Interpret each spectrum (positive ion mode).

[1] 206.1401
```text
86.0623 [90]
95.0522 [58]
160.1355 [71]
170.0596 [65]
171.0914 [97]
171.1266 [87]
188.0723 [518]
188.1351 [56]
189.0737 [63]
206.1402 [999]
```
Best ion formula, uncertain: C9H20NO4+. This scan alone may not settle the call. tR 1.3 min.

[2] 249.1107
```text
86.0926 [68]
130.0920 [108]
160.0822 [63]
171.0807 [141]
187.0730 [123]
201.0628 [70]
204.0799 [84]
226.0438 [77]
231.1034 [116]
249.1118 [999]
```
Best ion formula, uncertain: C14H17O4+. This scan alone may not settle the call. tR 2.9 min.

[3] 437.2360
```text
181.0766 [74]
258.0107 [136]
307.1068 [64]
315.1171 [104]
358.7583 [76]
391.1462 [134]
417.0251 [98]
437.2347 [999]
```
The ion is C18H38NaO10+. Another ion of the same compound would help confirm this. tR 2.7 min.

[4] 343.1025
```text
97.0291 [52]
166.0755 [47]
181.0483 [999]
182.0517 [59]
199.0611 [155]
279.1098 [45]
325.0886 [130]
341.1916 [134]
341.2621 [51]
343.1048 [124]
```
Likely formula C15H18O9 ([M+H]+, ion C15H19O9+). This scan alone may not settle the call. (p = 0.77). tR 3.0 min.
Peak formulas, by exact mass: 343.1048 = C15H19O9+ (precursor); 199.0611 = C9H11O5+; 181.0483 = C9H9O4+; 97.0291 = C5H5O2+

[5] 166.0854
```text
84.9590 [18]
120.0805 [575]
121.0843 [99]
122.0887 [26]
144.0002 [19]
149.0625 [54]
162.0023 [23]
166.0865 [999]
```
Likely Phenylalanine, NC(Cc1ccccc1)C(=O)O (C9H11NO2, [M+H]+). This scan alone may not settle the call. (p = 0.79). tR 0.9 min.
Peak formulas, by exact mass: 166.0865 = C9H12NO2+ (precursor); 120.0805 = C8H10N+ phenylalanine immonium
Structure candidates for C9H11NO2 [M+H]+, most likely first: Phenylalanine, NC(Cc1ccccc1)C(=O)O 0.79; not listed 0.21

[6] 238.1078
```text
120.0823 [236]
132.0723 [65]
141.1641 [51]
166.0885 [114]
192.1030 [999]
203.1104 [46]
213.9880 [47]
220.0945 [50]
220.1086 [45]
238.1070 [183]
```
Likely formula C12H15NO4 ([M+H]+, ion C12H16NO4+). This scan alone may not settle the call. (p = 0.92). tR 2.9 min.
Peak formulas, by exact mass: 238.1070 = C12H16NO4+ (precursor); 192.1030 = C11H14NO2+
Structure candidates for C12H15NO4 [M+H]+, most likely first: N-lactoyl-phenylalanine, CC(O)C(=O)NC(Cc1ccccc1)C(=O)O 0.29; 3-hydroxypropionyl phenylalanine, O=C(CCO)NC(Cc1ccccc1)C(=O)O 0.05; not listed 0.66

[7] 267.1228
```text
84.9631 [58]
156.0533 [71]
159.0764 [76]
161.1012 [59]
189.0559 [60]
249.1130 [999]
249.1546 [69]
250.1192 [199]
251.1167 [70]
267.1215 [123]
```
Best ion formula, uncertain: C14H19O5+. (p = 0.68). tR 2.9 min.
Peak formulas, by exact mass: 267.1215 = C14H19O5+ (precursor); 249.1130 = C14H17O4+; 189.0559 = C11H9O3+

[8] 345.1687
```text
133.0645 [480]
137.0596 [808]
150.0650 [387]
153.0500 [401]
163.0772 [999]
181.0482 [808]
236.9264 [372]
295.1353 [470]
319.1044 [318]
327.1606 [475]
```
The ion is C20H25O5+. Some main peaks are unassigned, so the spectrum may be mixed. tR 3.1 min.

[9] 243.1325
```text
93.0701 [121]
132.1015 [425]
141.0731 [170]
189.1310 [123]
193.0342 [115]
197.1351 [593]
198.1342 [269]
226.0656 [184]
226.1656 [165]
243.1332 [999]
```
The ion is C11H19N2O4+. This scan alone may not settle the call. tR 2.5 min.

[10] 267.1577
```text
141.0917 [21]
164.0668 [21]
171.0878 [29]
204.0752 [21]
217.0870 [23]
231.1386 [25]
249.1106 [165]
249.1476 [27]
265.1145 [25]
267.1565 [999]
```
The ion is C15H23O4+. This scan alone may not settle the call. tR 3.1 min.

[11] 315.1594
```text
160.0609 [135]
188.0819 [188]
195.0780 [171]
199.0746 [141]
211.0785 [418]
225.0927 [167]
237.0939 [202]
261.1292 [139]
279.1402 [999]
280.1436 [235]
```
Likely formula C19H22O4 ([M+H]+, ion C19H23O4+). tR 2.9 min.

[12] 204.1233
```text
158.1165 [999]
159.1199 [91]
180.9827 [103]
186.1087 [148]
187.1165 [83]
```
The ion is C9H18NO4+. This scan alone may not settle the call. (p = 0.97). tR 2.7 min.
Peak formulas, by exact mass: 158.1165 = C8H16NO2+

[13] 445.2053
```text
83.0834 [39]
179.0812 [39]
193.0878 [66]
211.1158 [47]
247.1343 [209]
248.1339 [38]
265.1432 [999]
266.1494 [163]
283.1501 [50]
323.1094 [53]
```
Tentatively dihydrophaseic acid 4-O-glucoside, CC(C=CC1(O)C2(C)COC1(C)CC(OC1OC(CO)C(O)C(O)C1O)C2)=CC(=O)O or a related isomer (C21H32O10, [M+H]+). This scan alone may not settle the call. (p = 0.54). tR 2.7 min.
Peak formulas, by exact mass: 265.1432 = C15H21O4+; 247.1343 = C15H19O3+; 211.1158 = C8H19O6+
Structure candidates for C21H32O10 [M+H]+, most likely first: dihydrophaseic acid 4-O-glucoside, CC(C=CC1(O)C2(C)COC1(C)CC(OC1OC(CO)C(O)C(O)C1O)C2)=CC(=O)O 0.47; not listed 0.53

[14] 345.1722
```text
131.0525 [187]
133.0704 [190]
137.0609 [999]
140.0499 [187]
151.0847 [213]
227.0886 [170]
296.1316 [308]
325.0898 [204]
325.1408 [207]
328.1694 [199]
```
The ion is C20H25O5+. This scan alone may not settle the call. Some main peaks are unassigned, so the spectrum may be mixed. tR 3.1 min.

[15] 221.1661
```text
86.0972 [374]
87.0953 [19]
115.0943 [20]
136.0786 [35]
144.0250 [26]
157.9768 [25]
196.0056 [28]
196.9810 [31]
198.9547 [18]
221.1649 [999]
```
Likely formula C13H20N2O ([M+H]+, ion C13H21N2O+). This scan alone may not settle the call. (p = 0.88). tR 2.6 min.
Peak formulas, by exact mass: 221.1649 = C13H21N2O+ (precursor); 86.0972 = C5H12N+
Structure candidates for C13H20N2O [M+H]+, most likely first: prilocaine, CCCNC(C)C(=O)Nc1ccccc1C 0.39; not listed 0.61

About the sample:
Sample origin: Homo sapiens
Acquired on: maXis
Study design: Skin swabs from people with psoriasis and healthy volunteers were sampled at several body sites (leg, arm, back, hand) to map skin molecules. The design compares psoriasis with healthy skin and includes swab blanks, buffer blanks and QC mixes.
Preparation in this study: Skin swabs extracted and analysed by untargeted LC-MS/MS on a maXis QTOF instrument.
Material: skin swab
Clinical group: healthy
Dataset: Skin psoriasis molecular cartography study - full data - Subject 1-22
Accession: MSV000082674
